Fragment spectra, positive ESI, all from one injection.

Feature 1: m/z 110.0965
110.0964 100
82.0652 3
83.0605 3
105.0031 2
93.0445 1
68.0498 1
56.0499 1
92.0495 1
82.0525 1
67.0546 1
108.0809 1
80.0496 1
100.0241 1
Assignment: Ion C7H12N+, likely [M+H]+ of C7H11N; structure open. Eluted at 16 s.

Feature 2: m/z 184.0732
184.0727 100 precursor
86.0965 66 C5H12N+ (C2H3KO2 lost)
124.9998 43 C4H6KO2+ (C3H9N lost)
124.0618 14
60.0812 13 C3H10N+ (C4H5KO2 lost)
149.0710 13
167.0814 13
125.0709 7
166.0718 4
139.0863 4
72.0810 4 C4H10N+ (C3H5KO2 lost)
121.0760 3
165.1026 3
122.0709 3
168.0771 3
107.0603 3
165.0652 3
87.0995 3
123.0554 2
97.0762 2
84.0808 2
98.9841 2
Assignment: Ion C7H15KNO2+, likely [M+K]+ of C7H15NO2; structure open. Another ion of the same compound would help confirm this. Eluted at 19 s.

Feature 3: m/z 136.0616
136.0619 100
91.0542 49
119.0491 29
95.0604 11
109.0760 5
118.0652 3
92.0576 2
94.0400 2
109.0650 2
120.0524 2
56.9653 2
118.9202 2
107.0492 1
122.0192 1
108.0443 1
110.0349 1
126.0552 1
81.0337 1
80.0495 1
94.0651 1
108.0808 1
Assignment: The ion is C5H6N5+. Eluted at 20 s.

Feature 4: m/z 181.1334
181.1334 100 precursor
136.0758 12 C8H10NO+ (C2H7N lost)
163.0863 8
163.1231 7 C10H15N2+ (H2O lost)
164.1065 7 C10H14NO+ (NH3 lost)
86.0965 6 C5H12N+ (C5H5NO lost)
164.0704 5
123.0440 4
121.0759 4 C7H9N2+ (C3H8O lost)
165.0546 4
70.0656 3 C4H8N+ (C6H9NO lost)
135.0916 3 C8H11N2+ (C2H6O lost)
84.0810 3 C5H10N+ (C5H7NO lost)
167.0811 3
119.0490 2
122.0597 2 C7H8NO+ (C3H9N lost)
56.9652 2
135.0437 2
165.1022 2 C9H13N2O+ (CH4 lost)
153.0547 2
147.0438 2
95.0603 2 C5H7N2+ (C5H10O lost)
Assignment: Ion C10H17N2O+, likely [M+H]+ of C10H16N2O; structure open. Eluted at 26 s.

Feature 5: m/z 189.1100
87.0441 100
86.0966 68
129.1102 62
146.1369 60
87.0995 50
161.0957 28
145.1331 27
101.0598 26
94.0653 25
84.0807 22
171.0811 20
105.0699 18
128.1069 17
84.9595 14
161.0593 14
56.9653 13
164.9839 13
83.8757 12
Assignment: By mass alone: 94.0653 C6H8N+, 86.0966 C5H12N+, 84.0807 C5H10N+. Possible markers: 86.0966 (leucine or isoleucine immonium), 84.0807 (lysine or pipecolate immonium). Formula: undetermined. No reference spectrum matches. Eluted at 43 s.

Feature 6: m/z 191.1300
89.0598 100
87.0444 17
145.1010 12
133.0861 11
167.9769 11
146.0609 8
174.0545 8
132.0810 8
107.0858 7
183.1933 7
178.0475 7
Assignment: By mass alone: 145.1010 C11H13+, 132.0810 C9H10N+, 87.0444 C4H7O2+. Formula: undetermined. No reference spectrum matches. Eluted at 56 s.

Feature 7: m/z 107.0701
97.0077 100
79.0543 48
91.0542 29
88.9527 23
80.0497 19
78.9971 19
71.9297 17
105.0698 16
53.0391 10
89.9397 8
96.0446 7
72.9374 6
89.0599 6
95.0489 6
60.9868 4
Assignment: Ion C4H11O3+, likely [M+H]+ of C4H10O3; structure open. Some main peaks are unassigned, so the spectrum may be mixed. Eluted at 59 s.

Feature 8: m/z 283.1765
89.0598 100 C4H9O2+ (C8H18O5 lost)
133.0861 41 C6H13O3+ (C6H14O4 lost)
247.1439 7
265.1541 7
178.1340 4
70.0655 4
181.9294 4
Assignment: [M+H]+ of C12H26O7; probably Hexaethylene glycol, OCCOCCOCCOCCOCCOCCO or a near isomer. Likely class: Organooxygen compounds. Eluted at 135 s.
Structure candidates for C12H26O7 [M+H]+, most likely first: Hexaethylene glycol, OCCOCCOCCOCCOCCOCCO 0.41 | not listed 0.59

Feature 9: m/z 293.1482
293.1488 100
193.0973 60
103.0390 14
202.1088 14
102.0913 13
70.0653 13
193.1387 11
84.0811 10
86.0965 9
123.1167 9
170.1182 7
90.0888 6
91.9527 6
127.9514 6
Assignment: By mass alone: 170.1182 C9H16NO2+, 123.1167 C9H15+, 103.0390 C4H7O3+, 102.0913 C5H12NO+, 86.0965 C5H12N+, 84.0811 C5H10N+, 70.0653 C4H8N+. Possible markers: 84.0811 (lysine or pipecolate immonium), 70.0653 (proline immonium). Tentative formulas, best first: C15H21N2O4+ (score 0.21, explains 68%). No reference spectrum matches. Eluted at 138 s.

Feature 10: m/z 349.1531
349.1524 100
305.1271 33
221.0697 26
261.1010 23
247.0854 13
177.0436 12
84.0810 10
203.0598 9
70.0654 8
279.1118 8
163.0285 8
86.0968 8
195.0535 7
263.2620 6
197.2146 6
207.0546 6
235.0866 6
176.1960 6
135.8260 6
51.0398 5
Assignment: By mass alone: 86.0968 C5H12N+, 84.0810 C5H10N+, 70.0654 C4H8N+. Possible markers: 86.0968 (leucine or isoleucine immonium), 84.0810 (lysine or pipecolate immonium), 70.0654 (proline immonium). Formula: undetermined. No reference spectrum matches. Eluted at 160 s.

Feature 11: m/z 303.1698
303.1708 100 precursor
181.1337 64 C10H17N2O+ (C7H6O2 lost)
82.0653 42 C5H8N+
150.0915 14 C9H12NO+ (C8H11NO2 lost)
108.0810 10 C7H10N+ (C10H13NO3 lost)
100.0759 5 C5H10NO+
102.0912 4 C5H12NO+
215.1285 4
86.0966 3 C5H12N+
84.0810 3 C5H10N+
284.3185 2
200.8091 2
182.1366 2
70.0656 2
190.0820 2
284.3545 2
60.0455 2
69.0340 2
Assignment: Ion C17H23N2O3+, likely [M+H]+ of C17H22N2O3; structure open. Eluted at 162 s.
Structure candidates for C17H22N2O3 [M+H]+, most likely first: CNC(=O)C1C(OC(=O)c2ccccc2)CC2CCC1N2C 0.44 | COC(=N)C1C(OC(=O)c2ccccc2)CC2CCC1N2C 0.06 | not listed 0.50

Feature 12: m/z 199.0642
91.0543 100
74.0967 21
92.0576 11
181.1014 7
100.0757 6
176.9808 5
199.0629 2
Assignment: By mass alone: 91.0543 C7H7+. Possible markers: 91.0543 (benzyl or tropylium). Formula: undetermined. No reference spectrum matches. Eluted at 167 s.

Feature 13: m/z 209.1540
153.0549 100
191.1063 84
163.1117 74 C11H15O+ (C2H6O lost)
151.1118 38 C10H15O+ (C3H6O lost)
209.1548 31 precursor
121.1013 28 C9H13+ (C4H8O2 lost)
93.0701 27 C7H9+ (C6H12O2 lost)
149.0598 25
107.0855 21 C8H11+ (C5H10O2 lost)
119.0857 21 C9H11+ (C4H10O2 lost)
121.0646 20 C8H9O+ (C5H12O lost)
105.0702 12 C8H9+ (C5H12O2 lost)
145.1015 11 C11H13+ (C2H8O2 lost)
123.0803 11 C8H11O+ (C5H10O lost)
107.0486 10 C7H7O+ (C6H14O lost)
163.1233 10
177.0552 9
186.9646 9
149.0963 8 C10H13O+ (C3H8O lost)
55.0184 8 C3H3O+ (C10H18O lost)
133.1014 7 C10H13+ (C3H8O2 lost)
135.1172 7 C10H15+ (C3H6O2 lost)
Assignment: Ion C13H21O2+, likely [M+H]+ of C13H20O2; structure open. Eluted at 180 s.

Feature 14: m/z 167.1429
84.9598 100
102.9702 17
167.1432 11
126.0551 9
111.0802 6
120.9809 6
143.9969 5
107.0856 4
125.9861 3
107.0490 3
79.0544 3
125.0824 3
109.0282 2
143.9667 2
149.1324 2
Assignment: The ion is C11H19O+. Another ion of the same compound would help confirm this. Some main peaks are unassigned, so the spectrum may be mixed. Eluted at 287 s.

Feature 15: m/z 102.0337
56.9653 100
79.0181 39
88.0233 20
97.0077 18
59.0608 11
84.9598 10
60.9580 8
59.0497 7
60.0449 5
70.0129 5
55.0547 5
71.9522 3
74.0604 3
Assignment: Formula: undetermined. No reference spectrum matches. Eluted at 290 s.

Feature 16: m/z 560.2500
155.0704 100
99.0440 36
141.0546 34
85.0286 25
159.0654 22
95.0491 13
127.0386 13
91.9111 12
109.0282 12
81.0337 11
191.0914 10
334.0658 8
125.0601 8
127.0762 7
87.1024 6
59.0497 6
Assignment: By mass alone: 159.0654 C7H11O4+, 155.0704 C8H11O3+, 141.0546 C7H9O3+, 125.0601 C7H9O2+, 99.0440 C5H7O2+, 95.0491 C6H7O+, 85.0286 C4H5O2+, 81.0337 C5H5O+, 59.0497 C3H7O+. Tentative formulas, best first: C29H38NO10+ (score 0.34, explains 82%). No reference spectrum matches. Eluted at 323 s.

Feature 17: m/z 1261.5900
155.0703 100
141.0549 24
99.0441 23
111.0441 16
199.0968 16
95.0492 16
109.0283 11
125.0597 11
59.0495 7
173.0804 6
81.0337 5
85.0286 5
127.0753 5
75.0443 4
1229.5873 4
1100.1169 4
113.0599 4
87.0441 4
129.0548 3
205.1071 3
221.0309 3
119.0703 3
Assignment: By mass alone: 155.0703 C8H11O3+, 141.0549 C7H9O3+, 125.0597 C7H9O2+, 111.0441 C6H7O2+, 109.0283 C6H5O2+, 99.0441 C5H7O2+, 95.0492 C6H7O+, 81.0337 C5H5O+, 59.0495 C3H7O+. Formula: undetermined. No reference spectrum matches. Eluted at 327 s.

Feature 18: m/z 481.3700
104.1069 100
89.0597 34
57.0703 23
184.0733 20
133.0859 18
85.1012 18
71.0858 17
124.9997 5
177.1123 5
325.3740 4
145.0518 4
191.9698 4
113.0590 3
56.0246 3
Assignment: By mass alone: 133.0859 C6H13O3+, 104.1069 C5H14NO+, 89.0597 C4H9O2+, 85.1012 C6H13+, 71.0858 C5H11+, 57.0703 C4H9+. Possible markers: 133.0859 (polyethylene glycol unit), 104.1069 (choline), 89.0597 (polyethylene glycol unit). Formula: undetermined. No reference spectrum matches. Eluted at 385 s.

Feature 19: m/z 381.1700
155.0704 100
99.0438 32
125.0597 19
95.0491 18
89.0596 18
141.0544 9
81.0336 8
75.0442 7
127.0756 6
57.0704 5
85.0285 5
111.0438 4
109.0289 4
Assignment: Tentative formulas, best first: C23H25O5+ (score 0.88, explains 100%). Top candidate: [M+H]+ of C23H24O5. Under C23H25O5+: fragments: 155.0704 C8H11O3+, 141.0544 C7H9O3+, 127.0756 C7H11O2+, 125.0597 C7H9O2+, 111.0438 C6H7O2+, 99.0438 C5H7O2+, 95.0491 C6H7O+, 85.0285 C4H5O2+, 81.0336 C5H5O+, 75.0442 C3H7O2+, 57.0704 C4H9+. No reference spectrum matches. Eluted at 387 s.

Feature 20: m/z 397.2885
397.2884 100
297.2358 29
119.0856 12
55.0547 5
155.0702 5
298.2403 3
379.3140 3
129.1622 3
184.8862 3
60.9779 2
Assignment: By mass alone: 155.0702 C8H11O3+, 119.0856 C9H11+, 55.0547 C4H7+. Formula: undetermined. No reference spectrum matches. Eluted at 404 s.

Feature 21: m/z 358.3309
106.0865 100 C4H12NO2+
88.0758 45 C4H10NO+
70.0656 12 C4H8N+
297.2795 9 C19H37O2+ (C2H7NO lost)
91.9109 8
288.1911 7
238.2363 7
292.1332 7
250.9970 7
129.8629 7
Assignment: [M+H]+ of C21H43NO3; probably N,N-bis(2-hydroxyethyl)heptadecanamide, CCCCCCCCCCCCCCCCC(=O)N(CCO)CCO or a near isomer. Eluted at 450 s.
Structure candidates for C21H43NO3 [M+H]+, most likely first: N,N-bis(2-hydroxyethyl)heptadecanamide, CCCCCCCCCCCCCCCCC(=O)N(CCO)CCO 0.73 | not listed 0.27

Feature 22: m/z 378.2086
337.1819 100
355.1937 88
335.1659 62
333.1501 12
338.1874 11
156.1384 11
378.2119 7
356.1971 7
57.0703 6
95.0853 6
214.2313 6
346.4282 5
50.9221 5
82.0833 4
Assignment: Mass differences fit C2H7N to 333.1501. By mass alone: 156.1384 C9H18NO+, 95.0853 C7H11+, 57.0703 C4H9+. Formula: undetermined. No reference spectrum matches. Eluted at 501 s.

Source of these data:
Species: Homo sapiens
Instrument: Q Exactive
Preparation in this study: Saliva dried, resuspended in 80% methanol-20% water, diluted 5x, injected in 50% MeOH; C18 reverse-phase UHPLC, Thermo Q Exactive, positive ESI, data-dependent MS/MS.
This injection: time: waking; material: saliva; extract: 80% methanol
Study: SEED - Saliva Dataset
Tags: saliva, human, SEED
